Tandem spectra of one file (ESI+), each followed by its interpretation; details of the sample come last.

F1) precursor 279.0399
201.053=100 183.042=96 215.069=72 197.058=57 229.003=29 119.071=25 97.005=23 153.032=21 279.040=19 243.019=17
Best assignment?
Neutral losses: 2 H2O to 243.019. Tentative formulas, best first: C6H17O8P2+, score 0.56. If right, neutral C6H16O8P2, [M+H]+. Under C6H17O8P2+: fragment formulas: 243.019 C6H13O6P2+, 229.003 C5H11O6P2+, 197.058 C6H14O5P+, 183.042 C5H12O5P+, 153.032 C4H10O4P+, 119.071 C5H11O3+, 97.005 CH6O3P+. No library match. Eluted at 132 s.

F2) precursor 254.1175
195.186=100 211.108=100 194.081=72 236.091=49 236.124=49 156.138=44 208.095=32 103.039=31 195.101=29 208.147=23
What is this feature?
Tentative composition C16H16NO2+. This scan alone may not settle the call. Eluted at 133 s.

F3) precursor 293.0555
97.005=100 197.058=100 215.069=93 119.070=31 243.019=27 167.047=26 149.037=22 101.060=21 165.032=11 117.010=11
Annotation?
Small ions: 119.070 C5H11O3+, 101.060 C5H9O2+. Tentative formulas, best first: C7H19O8P2+, score 0.44; C12H15NaO5P+, score 0.09. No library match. Eluted at 137 s.

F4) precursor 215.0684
97.005=100[CH6O3P+ loss of C5H10O3] 119.071=39[C5H11O3+ loss of CH5O3P] 101.060=23[C5H9O2+ loss of CH7O4P] 215.069=13[C6H16O6P+ (precursor)] 137.081=8 165.032=7[C5H10O4P+ loss of CH6O2]
What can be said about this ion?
Tentative composition C6H16O6P+. Likely class: Organic phosphonic acids and derivatives. Estimated probability 0.68. Eluted at 139 s.

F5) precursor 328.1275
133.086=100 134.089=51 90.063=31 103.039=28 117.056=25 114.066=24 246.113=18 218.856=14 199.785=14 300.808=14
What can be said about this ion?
Small ions: 133.086 C6H13O3+, 114.066 C4H8N3O+, 103.039 C4H7O3+. Possible markers: 133.086 (polyethylene glycol unit). Formula: undetermined. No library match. Eluted at 141 s.

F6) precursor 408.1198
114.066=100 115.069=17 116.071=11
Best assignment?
Small ions: 116.071 C5H10NO2+, 114.066 C4H8N3O+. Tentative formulas, best first: C21H18N3O6+, score 0.24. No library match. Eluted at 142 s.

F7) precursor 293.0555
97.005=100[CH6O3P+ loss of C6H13O5P] 197.058=93[C6H14O5P+ loss of CH5O3P] 215.068=86 119.070=31[C5H11O3+ loss of C2H8O5P2] 243.019=26[C6H13O6P2+ loss of CH6O2] 167.047=25[C5H12O4P+ loss of C2H7O4P] 101.060=24[C5H9O2+ loss of C2H10O6P2] 149.037=21[C5H10O3P+ loss of C2H9O5P] 117.010=11 147.021=7[C5H8O3P+ loss of C2H11O5P]
Best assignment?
Tentative composition C7H19O8P2+. This ion alone may not settle the call. Estimated probability 0.65. Eluted at 148 s.

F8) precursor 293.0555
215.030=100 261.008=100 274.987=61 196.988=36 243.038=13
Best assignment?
Tentative composition C7H19O8P2+. This ion alone may not settle the call. Much of the strong signal is not assigned to this ion. Eluted at 148 s.

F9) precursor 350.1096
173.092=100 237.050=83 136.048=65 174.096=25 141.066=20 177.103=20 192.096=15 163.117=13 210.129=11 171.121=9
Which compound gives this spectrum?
Small ions: 173.092 C7H13N2O3+, 141.066 C6H9N2O2+. Formula: undetermined. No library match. Eluted at 152 s.

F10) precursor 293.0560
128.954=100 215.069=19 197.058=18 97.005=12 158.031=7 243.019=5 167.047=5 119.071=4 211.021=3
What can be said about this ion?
Tentative composition C7H19O8P2+. This ion alone may not settle the call. Much of the strong signal is not assigned to this ion. Eluted at 157 s.

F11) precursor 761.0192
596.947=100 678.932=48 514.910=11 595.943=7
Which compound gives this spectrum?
Probably not a sample metabolite as such: salt cluster ion, C18H27O18Na10+. This scan alone may not settle the call. Estimated probability 0.84. Eluted at 162 s.

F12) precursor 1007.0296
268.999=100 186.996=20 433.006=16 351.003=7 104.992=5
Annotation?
Probably not a sample metabolite as such: salt cluster ion, C24H36O24Na13+. Estimated probability 0.54. Eluted at 164 s.

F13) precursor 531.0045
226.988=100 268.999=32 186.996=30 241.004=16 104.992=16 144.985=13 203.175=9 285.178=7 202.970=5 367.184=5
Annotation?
Likely inorganic or metal-containing ion. This scan alone may not settle the call. Estimated probability 0.74. Eluted at 167 s.

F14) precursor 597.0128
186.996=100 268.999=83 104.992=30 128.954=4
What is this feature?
Probably not a sample metabolite as such: salt cluster ion, C14H21O14Na8+. Estimated probability 0.94. Eluted at 168 s.

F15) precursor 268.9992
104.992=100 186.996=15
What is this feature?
Probably not a sample metabolite as such: salt cluster ion, C6H9O6Na4+. Estimated probability 0.97. Eluted at 171 s.

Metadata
Species: Homo sapiens
Instrument: LTQ Velos ETD
Run details: clinical group: reference population (no known metabolic disease); method: lipidomics LC-MS/MS positive mode; material: cerebrospinal fluid
Study: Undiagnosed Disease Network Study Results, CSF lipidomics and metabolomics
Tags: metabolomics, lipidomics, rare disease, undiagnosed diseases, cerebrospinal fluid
